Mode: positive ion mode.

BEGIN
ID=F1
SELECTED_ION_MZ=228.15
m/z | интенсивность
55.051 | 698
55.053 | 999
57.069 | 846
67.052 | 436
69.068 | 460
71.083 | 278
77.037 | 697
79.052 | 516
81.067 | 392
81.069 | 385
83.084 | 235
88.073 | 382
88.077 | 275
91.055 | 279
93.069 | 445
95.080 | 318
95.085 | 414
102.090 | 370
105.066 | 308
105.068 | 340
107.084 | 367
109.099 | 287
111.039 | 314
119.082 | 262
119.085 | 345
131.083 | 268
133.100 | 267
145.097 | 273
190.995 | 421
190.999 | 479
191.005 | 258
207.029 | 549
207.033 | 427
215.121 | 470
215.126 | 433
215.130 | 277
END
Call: Small ions: 95.085 C7H11+. RT 26.1 min.

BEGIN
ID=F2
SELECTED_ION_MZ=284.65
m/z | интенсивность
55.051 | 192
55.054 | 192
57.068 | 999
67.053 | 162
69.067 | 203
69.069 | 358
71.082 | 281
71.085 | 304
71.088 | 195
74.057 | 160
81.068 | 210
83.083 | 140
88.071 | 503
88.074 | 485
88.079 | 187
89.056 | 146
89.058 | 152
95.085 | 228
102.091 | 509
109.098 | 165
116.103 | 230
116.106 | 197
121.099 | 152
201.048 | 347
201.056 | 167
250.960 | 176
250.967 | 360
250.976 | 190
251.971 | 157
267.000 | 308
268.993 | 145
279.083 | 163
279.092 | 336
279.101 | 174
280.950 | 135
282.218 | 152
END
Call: Small ions: 55.054 C4H7+. RT 26.1 min.

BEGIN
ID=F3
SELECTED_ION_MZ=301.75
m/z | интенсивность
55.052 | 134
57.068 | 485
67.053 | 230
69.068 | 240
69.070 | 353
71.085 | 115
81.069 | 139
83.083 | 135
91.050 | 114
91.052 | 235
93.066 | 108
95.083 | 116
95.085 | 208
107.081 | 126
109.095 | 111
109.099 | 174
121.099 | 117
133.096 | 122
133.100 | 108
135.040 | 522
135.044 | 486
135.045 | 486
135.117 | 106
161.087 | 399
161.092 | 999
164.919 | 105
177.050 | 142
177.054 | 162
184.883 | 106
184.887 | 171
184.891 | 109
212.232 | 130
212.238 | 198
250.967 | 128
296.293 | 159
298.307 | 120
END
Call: Small ions: 95.085 C7H11+. RT 26.1 min.

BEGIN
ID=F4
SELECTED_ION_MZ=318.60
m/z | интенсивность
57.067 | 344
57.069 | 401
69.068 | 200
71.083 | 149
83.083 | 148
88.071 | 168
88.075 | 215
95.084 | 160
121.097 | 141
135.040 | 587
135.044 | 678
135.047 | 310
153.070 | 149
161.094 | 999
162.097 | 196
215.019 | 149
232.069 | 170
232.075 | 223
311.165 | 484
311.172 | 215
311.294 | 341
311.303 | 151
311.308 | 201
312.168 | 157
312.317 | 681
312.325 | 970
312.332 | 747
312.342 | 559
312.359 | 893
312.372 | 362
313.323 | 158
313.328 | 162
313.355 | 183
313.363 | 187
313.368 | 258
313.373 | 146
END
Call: Small ions: 88.075 C4H10NO+. RT 26.1 min.

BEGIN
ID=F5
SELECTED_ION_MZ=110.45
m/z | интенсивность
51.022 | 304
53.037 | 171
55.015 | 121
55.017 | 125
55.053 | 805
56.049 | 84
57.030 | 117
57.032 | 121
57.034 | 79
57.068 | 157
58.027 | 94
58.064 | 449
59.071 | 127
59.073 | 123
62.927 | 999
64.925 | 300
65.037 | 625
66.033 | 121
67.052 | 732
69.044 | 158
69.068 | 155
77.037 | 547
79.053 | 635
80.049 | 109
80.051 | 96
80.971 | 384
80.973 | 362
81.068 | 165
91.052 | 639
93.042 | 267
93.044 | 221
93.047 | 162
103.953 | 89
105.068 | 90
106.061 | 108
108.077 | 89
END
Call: No annotation. RT 26.2 min.

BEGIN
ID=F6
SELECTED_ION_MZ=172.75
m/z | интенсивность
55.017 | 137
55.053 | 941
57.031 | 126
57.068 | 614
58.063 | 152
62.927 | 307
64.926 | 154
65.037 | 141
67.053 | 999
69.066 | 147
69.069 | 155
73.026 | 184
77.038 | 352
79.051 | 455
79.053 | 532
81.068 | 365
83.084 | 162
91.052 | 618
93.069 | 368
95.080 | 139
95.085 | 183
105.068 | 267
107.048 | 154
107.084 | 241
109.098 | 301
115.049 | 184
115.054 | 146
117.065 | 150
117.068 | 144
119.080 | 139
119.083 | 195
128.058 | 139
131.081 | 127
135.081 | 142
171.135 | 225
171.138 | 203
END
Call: No confident match or formula. RT 26.2 min.

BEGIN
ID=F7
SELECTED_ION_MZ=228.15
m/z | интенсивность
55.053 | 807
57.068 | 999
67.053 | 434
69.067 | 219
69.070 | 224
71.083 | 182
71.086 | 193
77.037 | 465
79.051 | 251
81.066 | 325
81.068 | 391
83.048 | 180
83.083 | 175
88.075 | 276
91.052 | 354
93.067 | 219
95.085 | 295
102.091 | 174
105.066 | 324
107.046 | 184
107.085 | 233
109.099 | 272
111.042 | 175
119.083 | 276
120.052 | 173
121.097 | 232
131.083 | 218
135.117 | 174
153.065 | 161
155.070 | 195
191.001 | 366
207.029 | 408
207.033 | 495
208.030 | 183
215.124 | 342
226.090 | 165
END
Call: Small ions: 135.117 C10H15+, 121.097 C4H13N2O2+, 107.085 C8H11+, 95.085 C7H11+, 71.086 C5H11+. RT 26.2 min.

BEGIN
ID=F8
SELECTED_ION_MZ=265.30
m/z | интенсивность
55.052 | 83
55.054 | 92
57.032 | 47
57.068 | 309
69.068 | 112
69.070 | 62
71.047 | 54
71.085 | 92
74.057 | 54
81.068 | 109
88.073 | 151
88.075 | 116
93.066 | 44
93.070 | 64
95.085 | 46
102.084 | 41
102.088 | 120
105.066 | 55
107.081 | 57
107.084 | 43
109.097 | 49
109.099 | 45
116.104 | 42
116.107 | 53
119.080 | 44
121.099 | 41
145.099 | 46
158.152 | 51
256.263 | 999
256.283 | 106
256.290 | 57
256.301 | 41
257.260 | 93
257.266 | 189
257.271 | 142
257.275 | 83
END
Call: Small ions: 55.054 C4H7+. RT 26.2 min.

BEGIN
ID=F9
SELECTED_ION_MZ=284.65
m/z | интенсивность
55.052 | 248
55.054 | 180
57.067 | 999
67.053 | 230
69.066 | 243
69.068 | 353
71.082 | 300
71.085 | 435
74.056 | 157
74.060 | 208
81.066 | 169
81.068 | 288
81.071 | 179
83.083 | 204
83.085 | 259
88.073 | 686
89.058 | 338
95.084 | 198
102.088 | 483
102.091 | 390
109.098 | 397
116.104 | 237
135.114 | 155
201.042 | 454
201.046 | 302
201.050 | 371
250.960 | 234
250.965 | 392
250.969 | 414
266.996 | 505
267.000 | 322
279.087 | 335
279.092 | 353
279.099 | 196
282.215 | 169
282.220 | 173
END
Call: Small ions: 83.085 C6H11+, 74.060 C3H8NO+, 55.054 C4H7+. RT 26.2 min.

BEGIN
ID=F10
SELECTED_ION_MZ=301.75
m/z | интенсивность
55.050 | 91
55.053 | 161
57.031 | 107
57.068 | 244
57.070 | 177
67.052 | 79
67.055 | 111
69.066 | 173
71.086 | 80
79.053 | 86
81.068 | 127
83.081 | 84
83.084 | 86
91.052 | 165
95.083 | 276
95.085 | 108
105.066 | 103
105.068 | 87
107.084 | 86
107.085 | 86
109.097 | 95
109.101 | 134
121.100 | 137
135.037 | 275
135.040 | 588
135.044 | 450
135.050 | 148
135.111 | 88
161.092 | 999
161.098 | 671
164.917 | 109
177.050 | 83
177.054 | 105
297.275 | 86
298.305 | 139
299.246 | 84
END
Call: Small ions: 95.085 C7H11+, 71.086 C5H11+, 57.070 C4H9+. RT 26.2 min.

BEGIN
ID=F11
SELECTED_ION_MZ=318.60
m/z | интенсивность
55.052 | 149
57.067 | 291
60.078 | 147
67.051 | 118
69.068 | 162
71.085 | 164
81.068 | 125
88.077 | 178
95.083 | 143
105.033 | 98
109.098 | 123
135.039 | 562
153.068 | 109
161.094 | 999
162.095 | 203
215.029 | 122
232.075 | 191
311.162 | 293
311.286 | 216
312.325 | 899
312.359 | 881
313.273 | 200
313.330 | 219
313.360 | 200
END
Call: Not annotated. RT 26.2 min.

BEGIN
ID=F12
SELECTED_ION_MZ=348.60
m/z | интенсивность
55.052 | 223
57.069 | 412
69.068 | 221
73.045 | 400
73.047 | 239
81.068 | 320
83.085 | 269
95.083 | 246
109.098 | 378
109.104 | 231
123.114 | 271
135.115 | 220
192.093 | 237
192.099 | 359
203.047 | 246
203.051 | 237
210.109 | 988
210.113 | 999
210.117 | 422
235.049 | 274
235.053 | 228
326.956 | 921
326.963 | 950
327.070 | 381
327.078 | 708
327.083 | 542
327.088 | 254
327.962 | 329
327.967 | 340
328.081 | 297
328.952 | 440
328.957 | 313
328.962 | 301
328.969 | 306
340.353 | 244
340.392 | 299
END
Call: Small ions: 83.085 C6H11+. RT 26.2 min.

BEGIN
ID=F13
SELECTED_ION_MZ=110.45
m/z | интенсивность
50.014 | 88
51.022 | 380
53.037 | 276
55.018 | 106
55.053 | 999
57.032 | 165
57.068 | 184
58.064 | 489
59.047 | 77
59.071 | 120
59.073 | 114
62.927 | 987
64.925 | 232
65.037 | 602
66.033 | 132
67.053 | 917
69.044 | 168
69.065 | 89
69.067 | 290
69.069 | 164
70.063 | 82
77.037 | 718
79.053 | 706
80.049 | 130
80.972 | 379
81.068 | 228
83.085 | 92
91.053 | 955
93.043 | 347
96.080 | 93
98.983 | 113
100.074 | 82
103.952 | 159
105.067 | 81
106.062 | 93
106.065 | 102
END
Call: Unknown. RT 26.2 min.

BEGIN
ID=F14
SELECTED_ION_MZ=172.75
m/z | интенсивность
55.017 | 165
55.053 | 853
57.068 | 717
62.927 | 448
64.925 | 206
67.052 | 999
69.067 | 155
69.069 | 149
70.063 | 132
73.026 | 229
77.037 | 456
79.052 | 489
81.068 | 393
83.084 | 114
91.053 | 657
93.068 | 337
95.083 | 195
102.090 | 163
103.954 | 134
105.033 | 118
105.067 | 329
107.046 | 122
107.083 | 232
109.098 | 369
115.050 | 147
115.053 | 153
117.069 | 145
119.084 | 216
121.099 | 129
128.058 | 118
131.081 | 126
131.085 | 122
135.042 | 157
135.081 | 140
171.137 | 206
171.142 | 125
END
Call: No confident match or formula. RT 26.2 min.

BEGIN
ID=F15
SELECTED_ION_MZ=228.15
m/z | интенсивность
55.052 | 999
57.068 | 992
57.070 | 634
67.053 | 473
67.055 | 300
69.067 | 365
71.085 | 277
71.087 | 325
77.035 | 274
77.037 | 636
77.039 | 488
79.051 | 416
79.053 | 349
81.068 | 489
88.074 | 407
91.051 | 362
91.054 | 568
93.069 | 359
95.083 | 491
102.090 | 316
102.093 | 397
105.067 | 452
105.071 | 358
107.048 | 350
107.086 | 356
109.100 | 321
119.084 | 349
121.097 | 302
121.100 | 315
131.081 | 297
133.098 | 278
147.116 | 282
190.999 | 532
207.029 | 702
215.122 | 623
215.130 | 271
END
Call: Small ions: 121.097 C4H13N2O2+, 107.086 C8H11+, 91.054 C7H7+, 57.070 C4H9+. RT 26.2 min.

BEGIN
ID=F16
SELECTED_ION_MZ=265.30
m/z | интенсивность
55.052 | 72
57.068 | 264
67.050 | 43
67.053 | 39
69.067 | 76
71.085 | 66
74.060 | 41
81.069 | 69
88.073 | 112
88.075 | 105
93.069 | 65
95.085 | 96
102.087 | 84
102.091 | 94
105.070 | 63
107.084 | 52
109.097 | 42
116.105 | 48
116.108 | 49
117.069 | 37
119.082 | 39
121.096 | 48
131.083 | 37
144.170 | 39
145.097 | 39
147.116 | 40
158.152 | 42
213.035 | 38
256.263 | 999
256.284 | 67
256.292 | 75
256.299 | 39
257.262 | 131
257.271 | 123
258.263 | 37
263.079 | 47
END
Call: No confident match or formula. RT 26.2 min.

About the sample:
Organism listed for the study: Water
Preparation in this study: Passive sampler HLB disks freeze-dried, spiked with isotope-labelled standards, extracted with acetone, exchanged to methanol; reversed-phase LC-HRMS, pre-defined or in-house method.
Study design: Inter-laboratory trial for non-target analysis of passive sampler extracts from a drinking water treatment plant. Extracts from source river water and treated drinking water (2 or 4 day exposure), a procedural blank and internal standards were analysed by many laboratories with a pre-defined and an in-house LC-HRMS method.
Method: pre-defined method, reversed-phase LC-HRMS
Material: river water passive sampler extract
